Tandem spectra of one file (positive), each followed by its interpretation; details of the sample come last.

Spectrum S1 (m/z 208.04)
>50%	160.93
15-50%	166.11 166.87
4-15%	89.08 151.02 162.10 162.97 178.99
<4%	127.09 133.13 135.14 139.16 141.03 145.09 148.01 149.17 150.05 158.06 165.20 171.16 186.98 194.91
Likely inorganic or metal-containing ion. A better scan would help confirm this. tR 399 s.

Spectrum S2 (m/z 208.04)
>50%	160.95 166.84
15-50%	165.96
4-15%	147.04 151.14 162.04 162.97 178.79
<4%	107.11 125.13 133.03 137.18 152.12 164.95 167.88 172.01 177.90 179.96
Likely inorganic or metal-containing ion. tR 405 s.

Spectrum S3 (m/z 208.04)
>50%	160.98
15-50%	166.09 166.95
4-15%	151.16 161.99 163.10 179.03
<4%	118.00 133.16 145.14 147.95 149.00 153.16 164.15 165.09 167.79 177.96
Likely inorganic or metal-containing ion. A better scan would help confirm this. tR 429 s.

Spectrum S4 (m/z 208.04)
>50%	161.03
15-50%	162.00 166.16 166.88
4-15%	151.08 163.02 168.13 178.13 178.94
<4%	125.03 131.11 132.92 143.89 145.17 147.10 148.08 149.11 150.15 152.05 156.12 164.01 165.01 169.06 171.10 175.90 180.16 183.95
Likely inorganic or metal-containing ion. A better scan would help confirm this. tR 430 s.

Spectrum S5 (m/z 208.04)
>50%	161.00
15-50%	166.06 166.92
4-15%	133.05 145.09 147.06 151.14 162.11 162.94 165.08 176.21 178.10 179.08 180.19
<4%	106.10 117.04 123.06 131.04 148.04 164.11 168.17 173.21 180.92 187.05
Likely inorganic or metal-containing ion. A better scan would help confirm this. tR 436 s.

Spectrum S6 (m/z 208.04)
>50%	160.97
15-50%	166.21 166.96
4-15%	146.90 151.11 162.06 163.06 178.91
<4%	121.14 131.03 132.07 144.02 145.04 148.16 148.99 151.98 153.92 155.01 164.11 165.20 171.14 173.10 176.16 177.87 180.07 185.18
Likely inorganic or metal-containing ion. A better scan would help confirm this. tR 437 s.

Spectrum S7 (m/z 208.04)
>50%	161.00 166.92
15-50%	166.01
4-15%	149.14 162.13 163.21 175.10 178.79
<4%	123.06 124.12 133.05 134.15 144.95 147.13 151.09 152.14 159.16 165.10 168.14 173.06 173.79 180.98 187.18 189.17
Likely inorganic or metal-containing ion. A better scan would help confirm this. tR 438 s.

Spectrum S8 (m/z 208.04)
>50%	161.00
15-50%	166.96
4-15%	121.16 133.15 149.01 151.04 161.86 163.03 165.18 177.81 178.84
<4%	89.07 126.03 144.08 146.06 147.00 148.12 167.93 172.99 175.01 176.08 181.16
Likely inorganic or metal-containing ion. A better scan would help confirm this. tR 439 s.

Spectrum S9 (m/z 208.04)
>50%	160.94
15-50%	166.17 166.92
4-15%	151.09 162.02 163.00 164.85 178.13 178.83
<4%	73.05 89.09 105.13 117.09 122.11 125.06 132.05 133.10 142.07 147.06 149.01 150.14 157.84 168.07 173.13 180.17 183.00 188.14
Likely inorganic or metal-containing ion. A better scan would help confirm this. tR 440 s.

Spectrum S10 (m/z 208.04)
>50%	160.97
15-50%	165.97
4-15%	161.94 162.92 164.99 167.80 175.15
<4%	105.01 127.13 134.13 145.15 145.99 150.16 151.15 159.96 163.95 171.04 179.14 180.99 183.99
Likely inorganic or metal-containing ion. A better scan would help confirm this. tR 441 s.

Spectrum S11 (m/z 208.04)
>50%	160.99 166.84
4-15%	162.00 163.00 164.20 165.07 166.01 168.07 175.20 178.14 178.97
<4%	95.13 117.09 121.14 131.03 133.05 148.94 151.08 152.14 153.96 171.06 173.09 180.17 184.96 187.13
Likely inorganic or metal-containing ion. A better scan would help confirm this. tR 443 s.

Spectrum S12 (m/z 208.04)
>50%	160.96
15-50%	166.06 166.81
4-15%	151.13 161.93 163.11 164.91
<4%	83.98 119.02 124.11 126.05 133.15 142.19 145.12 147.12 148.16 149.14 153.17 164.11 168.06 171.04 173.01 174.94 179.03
Likely inorganic or metal-containing ion. A better scan would help confirm this. tR 445 s.

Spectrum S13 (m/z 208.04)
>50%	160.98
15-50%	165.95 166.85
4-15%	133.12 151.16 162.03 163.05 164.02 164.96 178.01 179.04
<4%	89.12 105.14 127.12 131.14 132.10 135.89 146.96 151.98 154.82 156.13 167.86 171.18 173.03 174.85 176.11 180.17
Likely inorganic or metal-containing ion. A better scan would help confirm this. tR 446 s.

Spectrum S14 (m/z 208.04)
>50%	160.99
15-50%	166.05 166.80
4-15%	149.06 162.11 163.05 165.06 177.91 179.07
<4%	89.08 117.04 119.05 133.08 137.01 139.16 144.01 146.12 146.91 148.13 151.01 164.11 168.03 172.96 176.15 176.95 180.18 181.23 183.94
Likely inorganic or metal-containing ion. A better scan would help confirm this. tR 447 s.

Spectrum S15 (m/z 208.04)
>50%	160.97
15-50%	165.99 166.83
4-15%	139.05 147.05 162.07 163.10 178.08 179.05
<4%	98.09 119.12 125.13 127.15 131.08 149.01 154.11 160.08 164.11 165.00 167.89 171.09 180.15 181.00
Likely inorganic or metal-containing ion. A better scan would help confirm this. tR 448 s.

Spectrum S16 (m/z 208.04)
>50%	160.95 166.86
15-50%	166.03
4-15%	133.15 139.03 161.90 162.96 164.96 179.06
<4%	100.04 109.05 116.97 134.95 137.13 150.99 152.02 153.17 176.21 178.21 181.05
Likely inorganic or metal-containing ion. tR 449 s.

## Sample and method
Species: Thalassiosira pseudonana
Mass spectrometer: Thermo Scientific LTQ FT Ultra
Extract: 90:10 water:acetonitrile
Method: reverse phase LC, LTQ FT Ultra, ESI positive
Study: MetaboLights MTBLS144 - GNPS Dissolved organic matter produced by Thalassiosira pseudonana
Tags: Thalassiosira pseudonana
